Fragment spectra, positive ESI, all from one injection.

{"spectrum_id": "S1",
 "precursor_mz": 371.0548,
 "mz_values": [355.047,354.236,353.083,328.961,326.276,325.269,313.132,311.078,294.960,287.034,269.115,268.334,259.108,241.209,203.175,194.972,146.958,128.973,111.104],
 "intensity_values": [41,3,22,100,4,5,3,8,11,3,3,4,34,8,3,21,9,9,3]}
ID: Likely metal adduct ion. A better scan would help confirm this. Confidence 0.74. Retention 27.5 min.

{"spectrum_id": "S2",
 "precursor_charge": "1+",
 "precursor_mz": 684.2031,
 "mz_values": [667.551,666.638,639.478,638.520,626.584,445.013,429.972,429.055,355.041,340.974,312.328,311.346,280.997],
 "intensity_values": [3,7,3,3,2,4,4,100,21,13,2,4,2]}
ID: Likely siloxane background ion. A better scan would help confirm this. Confidence 0.93. Retention 27.5 min.

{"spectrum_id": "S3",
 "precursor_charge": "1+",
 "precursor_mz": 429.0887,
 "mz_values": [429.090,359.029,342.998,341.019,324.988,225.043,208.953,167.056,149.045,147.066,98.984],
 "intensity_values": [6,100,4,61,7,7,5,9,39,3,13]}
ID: Likely siloxane background ion. Confidence 0.95. Retention 27.5 min.

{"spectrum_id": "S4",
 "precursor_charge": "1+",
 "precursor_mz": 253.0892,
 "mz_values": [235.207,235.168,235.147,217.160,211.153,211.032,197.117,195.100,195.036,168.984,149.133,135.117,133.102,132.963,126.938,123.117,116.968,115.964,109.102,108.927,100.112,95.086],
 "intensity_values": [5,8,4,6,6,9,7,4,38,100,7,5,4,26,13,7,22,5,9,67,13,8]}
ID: Fragments with one fitting formula: 149.133 C11H17+, 123.117 C9H15+, 109.102 C8H13+, 95.086 C7H11+. No confident formula. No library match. Retention 27.6 min.

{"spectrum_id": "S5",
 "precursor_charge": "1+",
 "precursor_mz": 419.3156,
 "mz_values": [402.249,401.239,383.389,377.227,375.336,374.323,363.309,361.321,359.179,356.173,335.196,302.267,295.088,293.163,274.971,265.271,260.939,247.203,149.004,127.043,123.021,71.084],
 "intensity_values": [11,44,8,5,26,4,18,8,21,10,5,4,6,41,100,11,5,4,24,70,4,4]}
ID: Ion formula probably C26H43O4+. A better scan would help confirm this. Much of the strong signal is not assigned to this ion. Retention 27.7 min.

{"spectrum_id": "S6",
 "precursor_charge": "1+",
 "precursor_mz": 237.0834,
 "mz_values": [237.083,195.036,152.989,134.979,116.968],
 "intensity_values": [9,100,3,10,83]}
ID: Likely calcium adduct ion: CaC8H21O3S+. Confidence 0.93. Retention 27.7 min.

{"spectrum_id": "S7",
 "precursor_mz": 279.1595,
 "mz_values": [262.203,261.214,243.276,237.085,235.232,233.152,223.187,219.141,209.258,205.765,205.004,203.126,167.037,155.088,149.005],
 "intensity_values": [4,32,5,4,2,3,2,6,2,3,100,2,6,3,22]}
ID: Ion formula C16H23O4+; adduct and structure open. A better scan would help confirm this. Much of the strong signal is not assigned to this ion. Retention 27.8 min.

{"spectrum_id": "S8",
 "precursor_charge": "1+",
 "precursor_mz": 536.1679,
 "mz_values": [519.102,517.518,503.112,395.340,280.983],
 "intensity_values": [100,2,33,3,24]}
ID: Likely siloxane background ion. A better scan would help confirm this. Confidence 0.93. Retention 27.9 min.

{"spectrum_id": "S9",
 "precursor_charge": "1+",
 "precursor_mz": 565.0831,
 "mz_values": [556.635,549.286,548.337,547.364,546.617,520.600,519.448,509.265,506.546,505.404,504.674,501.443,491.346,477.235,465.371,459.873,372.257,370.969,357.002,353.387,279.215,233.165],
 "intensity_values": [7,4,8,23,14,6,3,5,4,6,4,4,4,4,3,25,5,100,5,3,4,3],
 "label": ["","","","","","","","","","","","","","","","","","C8H9N2O11P2+","C13H10O10P+","","",""]}
ID: [M+H]+ of C16H26N2O16P2; a weak lead is dTDP-D-glucose, Cc1cn(C2CC(O)C(COP(=O)(O)OP(=O)(O)OC3OC(CO)C(O)C(O)C3O)O2)c(=O)[nH]c1=O or something close to it. Confidence 0.58. Retention 28.2 min.
Ranked candidates for C16H26N2O16P2 [M+H]+: dTDP-D-glucose, Cc1cn(C2CC(O)C(COP(=O)(O)OP(=O)(O)OC3OC(CO)C(O)C(O)C3O)O2)c(=O)[nH]c1=O 58% | other 42%

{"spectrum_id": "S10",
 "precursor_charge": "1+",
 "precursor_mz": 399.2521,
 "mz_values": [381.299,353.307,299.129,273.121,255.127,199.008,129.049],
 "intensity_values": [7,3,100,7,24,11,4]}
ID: Ion formula C18H40O7P+; adduct and structure open. A better scan would help confirm this. Much of the strong signal is not assigned to this ion. Retention 28.4 min.

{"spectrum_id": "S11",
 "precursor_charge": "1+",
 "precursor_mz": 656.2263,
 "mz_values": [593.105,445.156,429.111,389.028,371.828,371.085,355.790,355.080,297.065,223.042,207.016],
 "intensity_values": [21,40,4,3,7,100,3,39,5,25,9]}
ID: Likely siloxane background ion. A better scan would help confirm this. Confidence 0.93. Retention 28.4 min.

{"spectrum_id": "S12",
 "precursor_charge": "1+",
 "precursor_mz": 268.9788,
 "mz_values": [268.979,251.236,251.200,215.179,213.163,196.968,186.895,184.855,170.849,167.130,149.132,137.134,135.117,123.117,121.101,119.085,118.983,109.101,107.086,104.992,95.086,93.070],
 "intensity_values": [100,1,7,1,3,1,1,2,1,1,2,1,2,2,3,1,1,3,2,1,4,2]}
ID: No confident formula. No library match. Retention 28.5 min.

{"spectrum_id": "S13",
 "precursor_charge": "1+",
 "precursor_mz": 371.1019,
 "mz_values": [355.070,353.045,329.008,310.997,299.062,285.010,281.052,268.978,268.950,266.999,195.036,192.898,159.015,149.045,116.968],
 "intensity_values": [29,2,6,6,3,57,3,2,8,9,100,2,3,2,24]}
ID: Likely siloxane background ion. Confidence 0.95. Retention 28.5 min.

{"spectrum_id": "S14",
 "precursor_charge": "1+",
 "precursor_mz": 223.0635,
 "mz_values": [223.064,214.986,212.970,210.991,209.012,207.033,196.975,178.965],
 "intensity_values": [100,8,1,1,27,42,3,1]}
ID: Likely siloxane background ion. Confidence 0.95. Retention 28.6 min.

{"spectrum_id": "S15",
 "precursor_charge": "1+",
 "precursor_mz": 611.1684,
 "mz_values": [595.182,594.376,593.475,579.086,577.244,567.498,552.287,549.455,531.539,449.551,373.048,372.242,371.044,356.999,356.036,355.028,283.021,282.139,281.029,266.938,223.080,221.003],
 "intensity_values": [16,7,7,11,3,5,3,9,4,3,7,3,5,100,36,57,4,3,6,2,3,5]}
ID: Likely siloxane background ion. A better scan would help confirm this. Confidence 0.93. Retention 28.7 min.

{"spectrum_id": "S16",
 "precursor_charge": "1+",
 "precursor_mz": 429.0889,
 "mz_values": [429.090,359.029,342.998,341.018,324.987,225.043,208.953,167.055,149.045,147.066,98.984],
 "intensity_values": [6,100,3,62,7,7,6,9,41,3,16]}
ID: Likely siloxane background ion. Confidence 0.95. Retention 28.7 min.

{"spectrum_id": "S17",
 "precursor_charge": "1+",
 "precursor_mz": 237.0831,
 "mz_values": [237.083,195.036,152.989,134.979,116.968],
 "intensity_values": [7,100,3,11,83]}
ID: Likely calcium adduct ion: CaC8H21O3S+. Confidence 0.93. Retention 28.8 min.

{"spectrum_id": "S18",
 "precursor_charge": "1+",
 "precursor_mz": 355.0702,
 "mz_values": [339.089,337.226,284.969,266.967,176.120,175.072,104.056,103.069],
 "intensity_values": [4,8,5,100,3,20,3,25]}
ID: Likely siloxane background ion. A better scan would help confirm this. Confidence 0.93. Retention 28.9 min.

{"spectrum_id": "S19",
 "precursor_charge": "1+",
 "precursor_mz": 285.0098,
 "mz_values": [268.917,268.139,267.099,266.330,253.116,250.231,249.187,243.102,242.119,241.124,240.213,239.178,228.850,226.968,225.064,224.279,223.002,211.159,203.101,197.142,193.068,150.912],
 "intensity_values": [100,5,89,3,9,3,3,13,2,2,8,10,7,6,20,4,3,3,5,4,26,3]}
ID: Likely inorganic or metal-containing ion. A better scan would help confirm this. Confidence 0.78. Retention 29.0 min.

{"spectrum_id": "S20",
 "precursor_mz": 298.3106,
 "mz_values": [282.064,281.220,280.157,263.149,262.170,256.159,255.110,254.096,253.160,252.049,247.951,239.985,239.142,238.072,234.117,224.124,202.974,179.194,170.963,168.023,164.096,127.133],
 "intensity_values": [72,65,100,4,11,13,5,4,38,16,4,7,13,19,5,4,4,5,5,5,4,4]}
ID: Ion formula probably C19H40NO+. Much of the strong signal is not assigned to this ion. Retention 29.0 min.

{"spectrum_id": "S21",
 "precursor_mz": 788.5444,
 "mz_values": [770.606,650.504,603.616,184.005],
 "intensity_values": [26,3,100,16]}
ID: Ion formula probably C42H79NO10P+. A better scan would help confirm this. Much of the strong signal is not assigned to this ion. Retention 29.1 min.

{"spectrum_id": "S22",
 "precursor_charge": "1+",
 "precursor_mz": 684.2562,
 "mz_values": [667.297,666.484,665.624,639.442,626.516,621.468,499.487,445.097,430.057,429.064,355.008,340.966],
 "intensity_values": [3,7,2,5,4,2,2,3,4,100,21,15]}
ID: Likely siloxane background ion. A better scan would help confirm this. Confidence 0.93. Retention 29.1 min.

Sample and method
Sample origin: Mus musculus
Instrument: LTQ Orbitrap Velos Pro
Material: lung
Method: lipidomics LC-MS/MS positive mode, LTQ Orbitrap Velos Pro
Time: 2 days
Title: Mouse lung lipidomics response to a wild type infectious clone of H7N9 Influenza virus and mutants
